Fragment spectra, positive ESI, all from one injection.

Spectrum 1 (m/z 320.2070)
79.0538 57 C6H7+
81.0681 617
99.0439 73 C5H7O2+
105.0714 52
123.1171 999 C9H15+
124.0803 71
179.1379 67
182.1697 91
221.1149 92
242.1794 63
243.1635 133
256.1011 65
261.1507 77
263.1643 60
ID: Ion formula probably C15H30NO6+. This scan alone may not settle the call. Eluted at 3.4 min.

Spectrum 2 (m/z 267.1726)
95.0833 102
98.9841 999 H4O4P+
105.0723 61
109.0972 74
113.0592 56
116.9951 60
119.0826 47
137.0492 51
149.1289 104
151.1476 44 C11H19+
158.1046 60
195.1470 77
207.1707 74
225.1862 58
ID: Ion C12H28O4P+, likely [M+H]+ of C12H27O4P; structure open. Likely class: Organic phosphoric acids and derivatives. Eluted at 3.7 min.
Possible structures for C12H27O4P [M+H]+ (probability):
  Tributyl phosphate, CCCCOP(=O)(OCCCC)OCCCC 0.17
  not listed 0.83

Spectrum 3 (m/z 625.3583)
85.0998 54
89.0589 70
91.0539 436 C7H7+
129.0703 69 C10H9+
171.0140 105 C4H11O3S2+
185.0254 71 C8H9O3S+
295.1761 168 C14H31O2S2+
313.1815 444
314.1919 105
331.1944 999 C17H31O4S+
332.1996 156
333.1938 50
531.3590 62
532.3643 58
ID: Ion formula probably C34H57O6S2+. Likely class: Benzene and substituted derivatives. Eluted at 3.5 min.
Possible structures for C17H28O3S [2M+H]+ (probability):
  4-undecylbenzenesulfonic acid, CCCCCCCCCCCc1ccc(S(=O)(=O)O)cc1 0.30
  not listed 0.70

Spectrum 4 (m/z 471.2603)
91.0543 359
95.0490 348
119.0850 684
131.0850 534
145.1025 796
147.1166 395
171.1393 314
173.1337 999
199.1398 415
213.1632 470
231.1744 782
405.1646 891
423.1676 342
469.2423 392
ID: The ion is C24H39O9+. This scan alone may not settle the call. Eluted at 3.5 min.

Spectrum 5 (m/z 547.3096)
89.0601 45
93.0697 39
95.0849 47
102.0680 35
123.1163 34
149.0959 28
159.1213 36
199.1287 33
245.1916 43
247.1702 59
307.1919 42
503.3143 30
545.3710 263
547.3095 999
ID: Low-mass fragments fit 123.1163 C9H15+, 95.0849 C7H11+, 93.0697 C7H9+, 89.0601 C4H9O2+. Possible markers: 89.0601 (polyethylene glycol unit). Formula: undetermined. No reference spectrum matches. Eluted at 3.6 min.

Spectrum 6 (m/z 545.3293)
81.0299 8
117.0893 10
133.0848 9 C6H13O3+
227.1992 10 C14H27O2+
228.2029 12
305.1563 8 C12H26NaO7+
319.1366 32
345.1544 9
363.1624 71
364.1651 10
487.3230 106
488.3273 26
501.3062 8
545.3291 999 precursor
ID: Tentatively CCCCCCCCCCCC(=O)OCCOCCOCCOCCOCCOCCOCC(=O)O or a related isomer (C26H50O10, [M+Na]+). Eluted at 4.5 min.
Possible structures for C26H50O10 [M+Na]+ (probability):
  CCCCCCCCCCCC(=O)OCCOCCOCCOCCOCCOCCOCC(=O)O 0.67
  polysorbate 20, CCCCCCCCCCCC(=O)OCCOCC(OCCO)C1OCC(OCCO)C1OCCO 0.04
  not listed 0.29

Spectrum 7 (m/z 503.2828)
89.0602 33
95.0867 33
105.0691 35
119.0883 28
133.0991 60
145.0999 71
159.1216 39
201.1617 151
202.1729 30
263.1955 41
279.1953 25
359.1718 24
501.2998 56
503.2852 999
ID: Low-mass fragments fit 105.0691 C8H9+, 89.0602 C4H9O2+. Possible markers: 89.0602 (polyethylene glycol unit). Formula: undetermined. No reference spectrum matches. Eluted at 3.6 min.

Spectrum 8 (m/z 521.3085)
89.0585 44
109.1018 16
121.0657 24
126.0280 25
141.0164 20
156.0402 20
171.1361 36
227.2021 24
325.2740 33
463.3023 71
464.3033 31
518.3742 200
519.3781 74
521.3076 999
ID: Low-mass fragments fit 121.0657 C8H9O+, 109.1018 C8H13+. Formula: undetermined. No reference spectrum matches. Eluted at 4.7 min.

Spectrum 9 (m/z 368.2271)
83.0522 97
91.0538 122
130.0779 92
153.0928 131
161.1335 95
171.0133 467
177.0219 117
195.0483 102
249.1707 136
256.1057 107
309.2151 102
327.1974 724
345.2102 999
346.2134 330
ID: Low-mass fragments fit 91.0538 C7H7+. Formula: undetermined. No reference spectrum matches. Eluted at 3.7 min.

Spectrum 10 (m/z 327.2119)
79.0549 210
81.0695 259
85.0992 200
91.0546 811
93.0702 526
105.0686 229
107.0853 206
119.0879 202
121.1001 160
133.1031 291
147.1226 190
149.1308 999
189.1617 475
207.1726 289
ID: Low-mass fragments fit 107.0853 C8H11+, 93.0702 C7H9+, 91.0546 C7H7+, 81.0695 C6H9+, 79.0549 C6H7+. Possible markers: 91.0546 (benzyl or tropylium). Formula: undetermined. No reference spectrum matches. Eluted at 3.6 min.

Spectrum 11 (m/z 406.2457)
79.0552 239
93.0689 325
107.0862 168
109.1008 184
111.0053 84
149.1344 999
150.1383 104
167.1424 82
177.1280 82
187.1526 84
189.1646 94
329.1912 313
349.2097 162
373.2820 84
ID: Ion formula probably C19H36NO8+. This scan alone may not settle the call. Some main peaks are unassigned, so the spectrum may be mixed. Eluted at 3.5 min.

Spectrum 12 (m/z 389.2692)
145.1004 289 C11H13+
147.1172 273 C11H15+
149.1320 324 C11H17+
150.1371 136
167.1443 137
169.1029 142
267.1914 173
325.2536 744 C23H33O+
326.2594 187
329.1952 136
335.2344 187
353.2513 317
371.2580 999 C24H35O3+
372.2601 215
ID: The ion is C24H37O4+. This scan alone may not settle the call. Eluted at 3.6 min.

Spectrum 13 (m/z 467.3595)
85.1014 110 C6H13+
89.0589 613 C4H9O2+
97.0996 58
99.1198 59
133.0861 999 C6H13O3+
177.1144 381
178.1178 65
195.1263 53
283.1787 69
284.1801 65
327.2028 247 C14H31O8+
328.2025 75
353.1555 59
465.2812 89
ID: Ion C24H51O8+, likely [M+H]+ of C24H50O8; structure open. This scan alone may not settle the call. Eluted at 4.0 min.
Possible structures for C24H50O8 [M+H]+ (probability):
  CCCCCCCCCCOCCOCCOCCOCCOCCOCCOCCO 0.13
  OCCOCCOCCOCCCCCCCCCCCCOCCOCCOCCO 0.05
  not listed 0.82

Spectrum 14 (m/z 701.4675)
89.0591 81 C4H9O2+
133.0859 102 C6H13O3+
177.1124 57 C8H17O4+
199.1699 999 C12H23O2+
200.1732 129
243.1963 20
ID: Tentatively CCCCCCCCCC(=O)OCCOCCOCCOCCOCCOCCOCCOCCOCCOCCOCCOCCO (C34H68O14, [M+H]+). Likely class: Fatty Acyls. Eluted at 3.8 min.
Possible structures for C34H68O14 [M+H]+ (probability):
  CCCCCCCCCC(=O)OCCOCCOCCOCCOCCOCCOCCOCCOCCOCCOCCOCCO 0.68
  not listed 0.32

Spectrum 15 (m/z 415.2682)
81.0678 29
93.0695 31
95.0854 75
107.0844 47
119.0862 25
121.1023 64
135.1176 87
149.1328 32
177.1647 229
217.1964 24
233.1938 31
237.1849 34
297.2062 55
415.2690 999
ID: Low-mass fragments fit 149.1328 C11H17+, 135.1176 C10H15+, 119.0862 C9H11+, 95.0854 C7H11+, 93.0695 C7H9+. Formula: undetermined. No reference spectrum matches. Eluted at 3.9 min.

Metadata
Sample origin: Homo sapiens
Instrument: maXis
This injection: method: RP C18 LC-MS/MS positive, maXis qTOF; material: feces (swab extract); extract: 90% ethanol
Title: AMG 500 antibiotics 09222016
MassIVE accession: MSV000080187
